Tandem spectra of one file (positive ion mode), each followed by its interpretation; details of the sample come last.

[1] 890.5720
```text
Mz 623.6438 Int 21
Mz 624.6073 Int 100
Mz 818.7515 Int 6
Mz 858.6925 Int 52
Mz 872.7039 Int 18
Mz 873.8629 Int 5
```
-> Ion formula probably C46H85NO13P+. RT 2868 s.
Annotated peaks: 624.6073 C43H78NO+

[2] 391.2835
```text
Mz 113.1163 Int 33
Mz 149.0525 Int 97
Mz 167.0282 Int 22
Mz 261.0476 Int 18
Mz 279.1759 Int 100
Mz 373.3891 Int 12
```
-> Ion formula probably C24H39O4+. A better scan would help confirm this. Much of the strong signal is not assigned to this ion. RT 2873 s.

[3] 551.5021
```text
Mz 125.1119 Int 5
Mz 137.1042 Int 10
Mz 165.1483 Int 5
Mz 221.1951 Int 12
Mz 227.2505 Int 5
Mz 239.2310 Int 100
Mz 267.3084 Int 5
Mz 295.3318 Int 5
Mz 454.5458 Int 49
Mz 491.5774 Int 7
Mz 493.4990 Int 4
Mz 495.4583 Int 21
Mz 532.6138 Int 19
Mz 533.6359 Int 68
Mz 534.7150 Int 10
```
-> Ion formula probably C35H67O4+. RT 2882 s.

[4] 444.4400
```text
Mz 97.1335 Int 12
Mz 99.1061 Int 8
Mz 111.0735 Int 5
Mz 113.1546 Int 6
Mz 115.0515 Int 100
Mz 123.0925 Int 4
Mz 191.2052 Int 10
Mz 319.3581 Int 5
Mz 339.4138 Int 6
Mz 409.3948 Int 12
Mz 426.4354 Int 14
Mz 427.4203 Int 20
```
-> Ion formula probably C27H58NO3+. Much of the strong signal is not assigned to this ion. RT 2894 s.

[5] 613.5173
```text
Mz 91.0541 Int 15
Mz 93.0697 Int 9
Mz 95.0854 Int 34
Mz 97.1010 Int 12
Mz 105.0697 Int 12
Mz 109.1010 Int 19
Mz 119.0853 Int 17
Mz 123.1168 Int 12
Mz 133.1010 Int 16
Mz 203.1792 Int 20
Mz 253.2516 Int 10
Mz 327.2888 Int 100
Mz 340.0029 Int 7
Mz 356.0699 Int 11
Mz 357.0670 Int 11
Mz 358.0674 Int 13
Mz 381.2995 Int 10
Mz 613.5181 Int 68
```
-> Ion formula probably C40H69O4+. RT 2896 s.
Annotated peaks: 91.0541 C7H7+; 93.0697 C7H9+; 95.0854 C7H11+; 97.1010 C7H13+; 105.0697 C8H9+; 109.1010 C8H13+; 119.0853 C9H11+; 123.1168 C9H15+; 133.1010 C10H13+; 203.1792 C15H23+; 253.2516 C17H33O+; 327.2888 C20H39O3+; 381.2995 C23H41O4+; 613.5181 C40H69O4+ precursor

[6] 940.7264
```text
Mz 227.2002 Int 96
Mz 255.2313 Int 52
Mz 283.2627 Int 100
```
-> [M+NH4]+ of C50H98O14; a weak lead is CCCCCCCCCCCCCCCC(=O)OCCOCCOCCOCCOCCOCCOCCOCCOCCOCCOCCOC(=O)CCCCCCCCCCC or something close to it. Class: Glycerolipids. RT 2903 s.
Annotated peaks: 227.2002 C14H27O2+; 255.2313 C16H31O2+; 283.2627 C18H35O2+
Ranked candidates for C50H98O14 [M+NH4]+: CCCCCCCCCCCCCCCC(=O)OCCOCCOCCOCCOCCOCCOCCOCCOCCOCCOCCOC(=O)CCCCCCCCCCC 0.39; not listed 0.61

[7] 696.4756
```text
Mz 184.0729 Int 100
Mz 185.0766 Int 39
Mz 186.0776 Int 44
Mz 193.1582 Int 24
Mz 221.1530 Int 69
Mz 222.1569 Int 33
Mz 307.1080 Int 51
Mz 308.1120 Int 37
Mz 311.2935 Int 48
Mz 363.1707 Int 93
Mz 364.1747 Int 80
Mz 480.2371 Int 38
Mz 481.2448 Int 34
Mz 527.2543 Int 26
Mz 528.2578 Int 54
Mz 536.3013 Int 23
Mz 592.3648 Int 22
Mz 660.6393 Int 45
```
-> Unassigned. RT 2905 s.

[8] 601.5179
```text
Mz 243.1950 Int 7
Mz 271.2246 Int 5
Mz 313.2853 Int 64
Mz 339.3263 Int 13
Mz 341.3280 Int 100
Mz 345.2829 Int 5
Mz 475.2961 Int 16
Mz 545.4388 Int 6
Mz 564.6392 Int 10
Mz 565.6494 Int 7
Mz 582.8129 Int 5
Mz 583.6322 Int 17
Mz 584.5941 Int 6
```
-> Ion formula probably C39H69O4+. Much of the strong signal is not assigned to this ion. RT 2911 s.

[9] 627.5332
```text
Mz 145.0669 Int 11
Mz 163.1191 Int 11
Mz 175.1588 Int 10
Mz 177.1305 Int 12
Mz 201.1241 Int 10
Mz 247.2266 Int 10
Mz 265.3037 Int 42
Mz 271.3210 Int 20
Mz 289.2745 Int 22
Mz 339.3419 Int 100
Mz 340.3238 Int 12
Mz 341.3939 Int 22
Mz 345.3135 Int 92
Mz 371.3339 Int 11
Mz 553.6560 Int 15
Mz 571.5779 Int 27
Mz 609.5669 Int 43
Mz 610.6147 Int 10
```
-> Ion formula C41H71O4+; adduct and structure open. A better scan would help confirm this. Much of the strong signal is not assigned to this ion. RT 2916 s.

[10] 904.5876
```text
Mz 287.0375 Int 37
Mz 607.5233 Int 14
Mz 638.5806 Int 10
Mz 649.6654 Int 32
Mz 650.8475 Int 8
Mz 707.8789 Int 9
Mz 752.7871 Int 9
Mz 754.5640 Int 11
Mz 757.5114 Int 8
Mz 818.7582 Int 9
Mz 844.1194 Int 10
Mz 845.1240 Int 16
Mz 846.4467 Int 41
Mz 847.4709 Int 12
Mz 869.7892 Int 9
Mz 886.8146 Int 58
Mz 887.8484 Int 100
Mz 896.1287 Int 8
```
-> Ion formula probably C47H87NO13P+. Much of the strong signal is not assigned to this ion. RT 2919 s.

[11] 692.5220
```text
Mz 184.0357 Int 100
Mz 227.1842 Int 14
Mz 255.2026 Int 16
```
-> Likely the lipid PC 29:0 (C37H74NO8P, [M+H]+). A better scan would help confirm this. RT 2921 s.
Annotated peaks: 184.0357 C4H11NO5P+

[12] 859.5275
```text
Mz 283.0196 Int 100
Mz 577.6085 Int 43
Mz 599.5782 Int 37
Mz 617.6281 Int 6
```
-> Ion C43H81NaO13P+, likely [M+Na]+ of C43H81O13P; structure open. Class: Glycerophospholipids. A better scan would help confirm this. RT 2932 s.
Annotated peaks: 599.5782 C41H75O2+

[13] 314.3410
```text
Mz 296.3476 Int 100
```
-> Ion formula probably C20H44NO+. RT 2935 s.

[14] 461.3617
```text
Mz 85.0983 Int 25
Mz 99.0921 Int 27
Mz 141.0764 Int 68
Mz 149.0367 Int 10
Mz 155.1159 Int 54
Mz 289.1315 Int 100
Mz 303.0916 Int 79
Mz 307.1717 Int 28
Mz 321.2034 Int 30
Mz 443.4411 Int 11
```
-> By mass alone: 141.0764 C5H9N4O+, 99.0921 C5H11N2+. RT 2940 s.

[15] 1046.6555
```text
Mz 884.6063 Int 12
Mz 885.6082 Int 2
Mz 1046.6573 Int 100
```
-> [M+Na]+ of C52H97NO18; a weak lead is iGb3Cer d18:1/16:0, CCCCCCCCCCCCCC=CC(O)C(COC1OC(CO)C(OC2OC(CO)C(O)C(OC3OC(CO)C(O)C(O)C3O)C2O)C(O)C1O)NC(=O)CCCCCCCCCCCCCCC or something close to it. RT 2944 s.
Annotated peaks: 884.6063 C46H87NNaO13+; 1046.6573 C52H97NNaO18+ precursor
Ranked candidates for C52H97NO18 [M+Na]+: CCCCCCCCCCCCCC=CC(O)C(COC1OC(CO)C(OC2OC(CO)C(OC3OC(CO)C(O)C(O)C3O)C(O)C2O)C(O)C1O)NC(=O)CCCCCCCCCCCCCCC 0.11; iGb3Cer d18:1/16:0, CCCCCCCCCCCCCC=CC(O)C(COC1OC(CO)C(OC2OC(CO)C(O)C(OC3OC(CO)C(O)C(O)C3O)C2O)C(O)C1O)NC(=O)CCCCCCCCCCCCCCC 0.07; not listed 0.82

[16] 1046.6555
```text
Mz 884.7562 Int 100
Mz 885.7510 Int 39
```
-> Ion formula probably C52H97NNaO18+. A better scan would help confirm this. RT 2945 s.

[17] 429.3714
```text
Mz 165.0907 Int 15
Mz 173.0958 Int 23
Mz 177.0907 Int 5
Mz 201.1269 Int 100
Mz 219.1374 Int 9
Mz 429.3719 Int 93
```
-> Ion formula probably C29H49O2+. RT 2947 s.
Annotated peaks: 165.0907 C10H13O2+; 173.0958 C12H13O+; 177.0907 C11H13O2+; 201.1269 C14H17O+; 219.1374 C14H19O2+; 429.3719 C29H49O2+ precursor
Ranked candidates for C29H48O2 [M+H]+: Cc1c(C)c2c(c(C)c1O)C=CC(C)(CCCC(C)CCCC(C)CCCC(C)C)O2 0.10; not listed 0.90

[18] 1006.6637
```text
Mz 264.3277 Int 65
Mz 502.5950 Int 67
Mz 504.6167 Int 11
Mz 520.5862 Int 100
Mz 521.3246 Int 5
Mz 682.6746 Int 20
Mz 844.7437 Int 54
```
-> Ion formula probably C52H96NO17+. A better scan would help confirm this. Much of the strong signal is not assigned to this ion. RT 2952 s.

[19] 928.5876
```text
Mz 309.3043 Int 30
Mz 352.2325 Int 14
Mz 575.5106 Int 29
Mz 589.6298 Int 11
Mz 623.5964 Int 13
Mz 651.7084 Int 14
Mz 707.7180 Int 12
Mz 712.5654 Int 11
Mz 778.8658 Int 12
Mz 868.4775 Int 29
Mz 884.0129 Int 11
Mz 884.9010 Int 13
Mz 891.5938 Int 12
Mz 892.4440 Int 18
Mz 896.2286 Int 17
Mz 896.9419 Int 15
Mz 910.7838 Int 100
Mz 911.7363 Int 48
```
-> Ion formula probably C49H87NO13P+. Much of the strong signal is not assigned to this ion. RT 2960 s.

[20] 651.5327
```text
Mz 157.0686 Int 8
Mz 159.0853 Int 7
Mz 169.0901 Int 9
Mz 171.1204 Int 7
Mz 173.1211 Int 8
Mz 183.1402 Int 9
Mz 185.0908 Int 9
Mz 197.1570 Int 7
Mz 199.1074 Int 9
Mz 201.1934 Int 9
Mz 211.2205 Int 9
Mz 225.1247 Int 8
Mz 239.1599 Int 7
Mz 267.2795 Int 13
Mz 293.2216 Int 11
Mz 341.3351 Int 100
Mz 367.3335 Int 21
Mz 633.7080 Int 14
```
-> Ion formula C43H71O4+; adduct and structure open. A better scan would help confirm this. Much of the strong signal is not assigned to this ion. RT 2962 s.

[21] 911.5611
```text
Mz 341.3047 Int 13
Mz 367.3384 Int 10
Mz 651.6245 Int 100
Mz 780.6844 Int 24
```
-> Ion formula C49H84O13P+; adduct and structure open. A better scan would help confirm this. Much of the strong signal is not assigned to this ion. RT 2971 s.

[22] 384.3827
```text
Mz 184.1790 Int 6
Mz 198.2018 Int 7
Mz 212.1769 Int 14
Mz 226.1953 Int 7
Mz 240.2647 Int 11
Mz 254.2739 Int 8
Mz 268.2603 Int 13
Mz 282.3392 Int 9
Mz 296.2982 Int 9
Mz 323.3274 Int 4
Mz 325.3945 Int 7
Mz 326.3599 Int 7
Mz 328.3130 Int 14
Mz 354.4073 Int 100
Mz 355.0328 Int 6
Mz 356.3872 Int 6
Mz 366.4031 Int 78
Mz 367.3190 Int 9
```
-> Ion formula C24H50NO2+; adduct and structure open. RT 2972 s.

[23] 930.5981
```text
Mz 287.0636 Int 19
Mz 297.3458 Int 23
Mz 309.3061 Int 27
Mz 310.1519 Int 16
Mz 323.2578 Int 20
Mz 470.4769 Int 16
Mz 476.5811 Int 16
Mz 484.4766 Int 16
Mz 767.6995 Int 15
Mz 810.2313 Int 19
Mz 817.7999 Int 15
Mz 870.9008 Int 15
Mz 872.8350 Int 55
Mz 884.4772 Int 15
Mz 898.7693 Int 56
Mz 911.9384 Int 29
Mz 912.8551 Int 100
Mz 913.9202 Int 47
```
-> Ion formula probably C49H87NO13P+. What was isolated is the M+2 isotope of that ion. RT 2973 s.

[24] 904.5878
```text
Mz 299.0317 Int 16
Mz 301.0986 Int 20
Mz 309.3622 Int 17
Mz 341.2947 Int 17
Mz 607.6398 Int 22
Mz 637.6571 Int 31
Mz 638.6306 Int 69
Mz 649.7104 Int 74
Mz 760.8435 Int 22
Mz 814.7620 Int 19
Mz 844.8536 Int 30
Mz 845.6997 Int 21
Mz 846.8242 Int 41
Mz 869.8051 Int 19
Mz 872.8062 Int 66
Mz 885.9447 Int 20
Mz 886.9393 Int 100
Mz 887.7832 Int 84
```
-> Ion formula probably C47H87NO13P+. Much of the strong signal is not assigned to this ion. RT 2977 s.

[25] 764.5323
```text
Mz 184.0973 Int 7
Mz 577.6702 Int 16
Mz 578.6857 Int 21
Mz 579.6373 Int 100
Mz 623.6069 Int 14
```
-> Ion formula probably C40H77NO10P+. What was isolated is the M+2 isotope of that ion. RT 2983 s.

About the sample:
Species: Homo sapiens
Acquired on: LTQ Orbitrap Velos
Preparation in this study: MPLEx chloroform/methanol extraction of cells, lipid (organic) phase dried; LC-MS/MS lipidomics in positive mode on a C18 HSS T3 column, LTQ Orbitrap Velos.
This injection: method: lipidomics LC-MS/MS, HSST3 column, positive mode; time: 48 h; treatment: mock infection (control); material: primary lung fibroblasts
Project: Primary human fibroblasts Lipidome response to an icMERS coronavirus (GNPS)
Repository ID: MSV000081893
